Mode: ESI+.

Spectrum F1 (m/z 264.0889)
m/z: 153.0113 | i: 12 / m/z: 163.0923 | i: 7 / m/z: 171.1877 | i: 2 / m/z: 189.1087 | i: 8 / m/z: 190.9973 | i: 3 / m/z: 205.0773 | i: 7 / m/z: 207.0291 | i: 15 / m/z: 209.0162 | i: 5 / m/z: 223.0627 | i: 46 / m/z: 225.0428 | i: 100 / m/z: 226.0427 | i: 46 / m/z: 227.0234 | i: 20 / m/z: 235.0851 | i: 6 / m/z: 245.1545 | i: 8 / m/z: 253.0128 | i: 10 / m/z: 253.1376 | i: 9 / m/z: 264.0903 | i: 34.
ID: Likely siloxane background ion. tR 5.0 min.

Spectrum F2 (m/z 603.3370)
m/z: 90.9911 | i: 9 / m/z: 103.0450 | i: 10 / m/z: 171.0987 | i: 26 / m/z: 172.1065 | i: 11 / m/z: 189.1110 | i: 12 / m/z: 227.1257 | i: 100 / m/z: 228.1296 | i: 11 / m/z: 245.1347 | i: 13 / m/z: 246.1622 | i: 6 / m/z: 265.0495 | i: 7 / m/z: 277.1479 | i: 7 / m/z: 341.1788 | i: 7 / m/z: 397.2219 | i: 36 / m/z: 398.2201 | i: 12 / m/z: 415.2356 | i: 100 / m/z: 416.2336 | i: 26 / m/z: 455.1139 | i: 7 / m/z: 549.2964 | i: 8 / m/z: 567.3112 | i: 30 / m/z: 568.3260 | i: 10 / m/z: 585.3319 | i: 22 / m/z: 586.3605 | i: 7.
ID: Best ion formula, uncertain: C30H51O12+. A better scan would help confirm this. tR 5.3 min.

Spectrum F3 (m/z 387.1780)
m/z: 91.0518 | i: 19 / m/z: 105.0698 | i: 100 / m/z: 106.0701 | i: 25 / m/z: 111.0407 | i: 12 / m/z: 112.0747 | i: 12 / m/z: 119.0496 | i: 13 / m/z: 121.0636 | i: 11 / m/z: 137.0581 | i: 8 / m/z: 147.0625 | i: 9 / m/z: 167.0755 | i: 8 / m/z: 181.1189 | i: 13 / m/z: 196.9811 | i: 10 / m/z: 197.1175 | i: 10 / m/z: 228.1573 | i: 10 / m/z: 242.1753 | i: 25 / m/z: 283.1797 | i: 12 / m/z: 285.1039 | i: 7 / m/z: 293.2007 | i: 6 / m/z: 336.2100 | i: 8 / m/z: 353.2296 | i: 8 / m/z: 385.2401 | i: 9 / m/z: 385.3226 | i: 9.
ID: Ion C22H27O6+, likely [M+H]+ of C22H26O6; structure open. A better scan would help confirm this. tR 4.8 min.
Peaks:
105.0698: C8H9+
119.0496: C8H7O+
121.0636: C8H9O+
197.1175: C11H17O3+
Ranked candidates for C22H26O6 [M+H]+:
0.42 Cc1ccc(C2OC3COC(c4ccc(C)cc4)OC3C(C(O)CO)O2)cc1
0.06 Cc1ccccc1C1OC2COC(c3ccccc3C)OC2C(C(O)CO)O1
0.03 Cc1ccc(C2OCC(C3OC(c4ccc(C)cc4)OC3C(O)CO)O2)cc1
0.03 Cc1ccc(C2OCC(C(O)C(O)C3COC(c4ccc(C)cc4)O3)O2)cc1
0.46 none of these

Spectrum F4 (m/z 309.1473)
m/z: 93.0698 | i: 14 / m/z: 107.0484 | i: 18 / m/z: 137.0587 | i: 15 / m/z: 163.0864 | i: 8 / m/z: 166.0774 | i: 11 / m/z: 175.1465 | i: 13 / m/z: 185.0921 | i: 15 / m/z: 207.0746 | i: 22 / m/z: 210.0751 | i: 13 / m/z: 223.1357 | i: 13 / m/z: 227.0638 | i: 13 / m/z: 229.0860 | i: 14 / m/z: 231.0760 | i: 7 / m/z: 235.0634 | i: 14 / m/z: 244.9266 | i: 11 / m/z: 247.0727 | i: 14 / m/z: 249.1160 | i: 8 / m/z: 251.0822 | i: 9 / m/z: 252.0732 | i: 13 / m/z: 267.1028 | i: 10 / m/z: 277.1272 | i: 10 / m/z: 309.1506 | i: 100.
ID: Best ion formula, uncertain: C20H21O3+. A better scan would help confirm this. tR 4.9 min.

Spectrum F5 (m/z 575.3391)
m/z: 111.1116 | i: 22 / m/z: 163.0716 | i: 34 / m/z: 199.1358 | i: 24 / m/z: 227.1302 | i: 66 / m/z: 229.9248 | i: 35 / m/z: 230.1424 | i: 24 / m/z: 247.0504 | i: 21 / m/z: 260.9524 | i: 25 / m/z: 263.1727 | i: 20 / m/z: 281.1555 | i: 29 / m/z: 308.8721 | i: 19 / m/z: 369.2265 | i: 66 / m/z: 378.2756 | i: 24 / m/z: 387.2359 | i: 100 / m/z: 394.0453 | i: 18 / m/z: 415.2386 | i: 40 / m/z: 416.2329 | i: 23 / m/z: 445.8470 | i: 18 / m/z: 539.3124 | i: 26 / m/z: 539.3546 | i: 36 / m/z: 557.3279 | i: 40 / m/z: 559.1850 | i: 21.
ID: The ion is C29H51O11+. A better scan would help confirm this. Some main peaks are unassigned, so the spectrum may be mixed. tR 5.3 min.

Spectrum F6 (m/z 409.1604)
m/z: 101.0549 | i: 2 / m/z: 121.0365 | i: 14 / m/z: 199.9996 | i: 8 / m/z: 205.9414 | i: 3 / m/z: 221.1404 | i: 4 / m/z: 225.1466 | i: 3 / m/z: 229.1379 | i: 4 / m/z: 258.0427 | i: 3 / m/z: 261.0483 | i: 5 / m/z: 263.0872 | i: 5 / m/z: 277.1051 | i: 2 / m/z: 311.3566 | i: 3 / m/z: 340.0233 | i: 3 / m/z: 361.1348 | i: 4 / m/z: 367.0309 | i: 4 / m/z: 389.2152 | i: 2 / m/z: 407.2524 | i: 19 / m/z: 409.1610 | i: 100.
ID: Best ion formula, uncertain: C22H26NaO6+. A better scan would help confirm this. tR 5.1 min.

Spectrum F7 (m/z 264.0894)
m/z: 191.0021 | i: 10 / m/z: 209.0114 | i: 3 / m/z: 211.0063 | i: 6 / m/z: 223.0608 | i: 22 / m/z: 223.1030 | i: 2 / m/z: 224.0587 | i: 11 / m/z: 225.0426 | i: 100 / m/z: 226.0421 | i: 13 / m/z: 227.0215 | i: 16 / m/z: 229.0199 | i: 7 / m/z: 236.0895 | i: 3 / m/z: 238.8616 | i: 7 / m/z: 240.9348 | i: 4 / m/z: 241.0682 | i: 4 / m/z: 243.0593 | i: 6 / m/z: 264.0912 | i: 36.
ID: Likely siloxane background ion. tR 4.9 min.

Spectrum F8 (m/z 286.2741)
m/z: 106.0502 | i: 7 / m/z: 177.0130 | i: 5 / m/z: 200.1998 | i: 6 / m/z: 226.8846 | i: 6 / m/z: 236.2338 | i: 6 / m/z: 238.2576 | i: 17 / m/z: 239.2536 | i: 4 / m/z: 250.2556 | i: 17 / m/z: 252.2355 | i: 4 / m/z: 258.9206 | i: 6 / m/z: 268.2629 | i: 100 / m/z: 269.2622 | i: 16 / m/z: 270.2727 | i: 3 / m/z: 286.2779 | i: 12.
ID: Ion C17H36NO2+, likely [M+H]+ of C17H35NO2; structure open. A better scan would help confirm this. tR 5.2 min.
Peaks:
200.1998: C12H26NO+
268.2629: C17H34NO+

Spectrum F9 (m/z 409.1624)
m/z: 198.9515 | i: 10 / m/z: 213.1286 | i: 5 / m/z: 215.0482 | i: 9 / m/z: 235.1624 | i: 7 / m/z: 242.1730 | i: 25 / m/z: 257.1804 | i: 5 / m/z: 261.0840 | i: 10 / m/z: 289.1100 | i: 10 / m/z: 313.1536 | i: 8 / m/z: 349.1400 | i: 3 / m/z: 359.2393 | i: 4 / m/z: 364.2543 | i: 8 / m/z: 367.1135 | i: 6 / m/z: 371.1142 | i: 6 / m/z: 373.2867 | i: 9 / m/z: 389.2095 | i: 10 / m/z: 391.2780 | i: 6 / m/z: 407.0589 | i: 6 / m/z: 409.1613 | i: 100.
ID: Best ion formula, uncertain: C22H26NaO6+. This ion alone may not settle the call. tR 4.8 min.

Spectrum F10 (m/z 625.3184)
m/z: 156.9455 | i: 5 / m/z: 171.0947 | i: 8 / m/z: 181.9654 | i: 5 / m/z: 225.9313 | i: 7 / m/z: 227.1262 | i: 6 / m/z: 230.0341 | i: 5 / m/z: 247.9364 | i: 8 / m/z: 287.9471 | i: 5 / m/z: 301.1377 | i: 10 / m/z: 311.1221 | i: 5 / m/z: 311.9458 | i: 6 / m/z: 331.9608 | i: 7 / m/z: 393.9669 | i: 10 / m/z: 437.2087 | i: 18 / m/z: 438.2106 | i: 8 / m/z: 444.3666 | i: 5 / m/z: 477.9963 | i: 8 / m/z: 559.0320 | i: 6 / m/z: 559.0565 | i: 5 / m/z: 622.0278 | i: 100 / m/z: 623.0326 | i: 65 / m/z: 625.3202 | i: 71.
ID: Best ion formula, uncertain: C30H50NaO12+. A better scan would help confirm this. Some main peaks are unassigned, so the spectrum may be mixed. tR 5.3 min.

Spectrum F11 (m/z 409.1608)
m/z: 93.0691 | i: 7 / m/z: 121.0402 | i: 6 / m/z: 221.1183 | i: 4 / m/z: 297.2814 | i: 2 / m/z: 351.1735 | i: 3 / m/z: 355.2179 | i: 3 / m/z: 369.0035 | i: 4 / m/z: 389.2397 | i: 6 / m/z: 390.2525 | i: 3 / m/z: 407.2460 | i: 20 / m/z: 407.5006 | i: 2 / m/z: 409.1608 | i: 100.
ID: Best ion formula, uncertain: C22H26NaO6+. A better scan would help confirm this. tR 5.1 min.

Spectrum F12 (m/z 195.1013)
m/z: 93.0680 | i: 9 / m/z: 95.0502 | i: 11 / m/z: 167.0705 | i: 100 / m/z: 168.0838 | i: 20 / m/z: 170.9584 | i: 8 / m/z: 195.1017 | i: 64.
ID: Ion C11H15O3+, likely [M+H]+ of C11H14O3; structure open. tR 5.2 min.
Peaks:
95.0502: C6H7O+
167.0705: C9H11O3+
195.1017: C11H15O3+ (precursor)
Ranked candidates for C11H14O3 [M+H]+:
0.14 ethyl (1R,5R)-8-oxobicyclo[3.2.1]oct-2-ene-1-carboxylate, CCOC(=O)C12C=CCC(CC1)C2=O
0.08 CCOC(=O)c1oc(C)c2c1CCC2
0.08 ethyl 3-hydroxybicyclo[2.2.2]octa-2,5-diene-2-carboxylate, CCOC(=O)C1=C(O)C2C=CC1CC2
0.70 none of these

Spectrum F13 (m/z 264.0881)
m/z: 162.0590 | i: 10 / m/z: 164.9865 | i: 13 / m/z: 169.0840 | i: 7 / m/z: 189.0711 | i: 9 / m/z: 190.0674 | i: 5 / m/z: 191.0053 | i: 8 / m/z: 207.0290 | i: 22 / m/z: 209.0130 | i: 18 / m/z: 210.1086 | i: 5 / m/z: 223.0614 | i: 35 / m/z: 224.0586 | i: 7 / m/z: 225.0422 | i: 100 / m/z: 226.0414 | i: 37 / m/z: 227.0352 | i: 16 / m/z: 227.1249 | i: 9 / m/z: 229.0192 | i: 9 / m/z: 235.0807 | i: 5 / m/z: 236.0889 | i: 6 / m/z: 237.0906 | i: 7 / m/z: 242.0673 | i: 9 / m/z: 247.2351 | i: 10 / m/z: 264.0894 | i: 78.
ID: Likely siloxane background ion. tR 4.9 min.

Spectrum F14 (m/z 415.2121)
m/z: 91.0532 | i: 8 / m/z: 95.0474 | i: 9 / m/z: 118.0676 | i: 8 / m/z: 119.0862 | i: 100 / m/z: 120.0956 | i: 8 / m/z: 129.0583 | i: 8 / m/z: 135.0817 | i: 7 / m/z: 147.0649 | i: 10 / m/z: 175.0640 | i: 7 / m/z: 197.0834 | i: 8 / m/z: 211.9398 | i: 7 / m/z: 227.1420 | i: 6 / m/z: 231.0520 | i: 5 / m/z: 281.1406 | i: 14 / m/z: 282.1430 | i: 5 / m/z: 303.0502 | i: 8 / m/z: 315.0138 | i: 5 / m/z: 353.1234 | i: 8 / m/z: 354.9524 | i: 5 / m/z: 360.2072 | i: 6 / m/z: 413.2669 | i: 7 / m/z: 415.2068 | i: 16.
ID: Best ion formula, uncertain: C24H31O6+. tR 5.2 min.
Peaks:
91.0532: C7H7+
119.0862: C9H11+
147.0649: C6H11O4+
227.1420: C16H19O+
415.2068: C24H31O6+ (precursor)
Ranked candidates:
0.21 CCc1ccc(C2OC3COC(c4ccc(CC)cc4)OC3C(C(O)CO)O2)cc1 as [M+H]+
0.12 Schizandrin, COc1cc2c(c(OC)c1OC)-c1c(cc(OC)c(OC)c1OC)CC(C)(O)C(C)C2 as [M+H-H2O]+
0.07 Dimethyldibenzylidene sorbitol, Cc1ccc(C2OC3COC(c4ccc(C)c(C)c4)OC3C(C(O)CO)O2)cc1C as [M+H]+
0.60 none of these

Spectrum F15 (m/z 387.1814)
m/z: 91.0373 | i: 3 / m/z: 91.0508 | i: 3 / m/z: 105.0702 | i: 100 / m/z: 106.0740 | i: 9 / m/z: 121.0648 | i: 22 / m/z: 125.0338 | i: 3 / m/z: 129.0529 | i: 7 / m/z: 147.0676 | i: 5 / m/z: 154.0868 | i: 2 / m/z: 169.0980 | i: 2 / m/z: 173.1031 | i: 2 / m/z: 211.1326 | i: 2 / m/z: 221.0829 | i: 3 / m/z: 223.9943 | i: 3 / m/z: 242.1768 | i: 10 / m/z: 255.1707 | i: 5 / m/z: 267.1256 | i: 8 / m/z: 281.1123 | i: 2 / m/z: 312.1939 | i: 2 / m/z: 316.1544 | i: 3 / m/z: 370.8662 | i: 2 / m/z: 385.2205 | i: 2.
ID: Ion C22H27O6+, likely [M+H]+ of C22H26O6; structure open. A better scan would help confirm this. tR 4.8 min.
Peaks:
105.0702: C8H9+
121.0648: C8H9O+
Ranked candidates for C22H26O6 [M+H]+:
0.42 Cc1ccc(C2OC3COC(c4ccc(C)cc4)OC3C(C(O)CO)O2)cc1
0.06 Cc1ccccc1C1OC2COC(c3ccccc3C)OC2C(C(O)CO)O1
0.03 Cc1ccc(C2OCC(C3OC(c4ccc(C)cc4)OC3C(O)CO)O2)cc1
0.03 Cc1ccc(C2OCC(C(O)C(O)C3COC(c4ccc(C)cc4)O3)O2)cc1
0.46 none of these

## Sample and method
Organism or sample type: Homo sapiens
MS platform: maXis
Preparation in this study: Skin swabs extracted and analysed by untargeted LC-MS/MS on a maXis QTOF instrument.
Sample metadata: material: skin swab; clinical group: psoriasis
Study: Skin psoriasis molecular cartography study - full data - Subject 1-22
Tags: Skin, Psoriasis
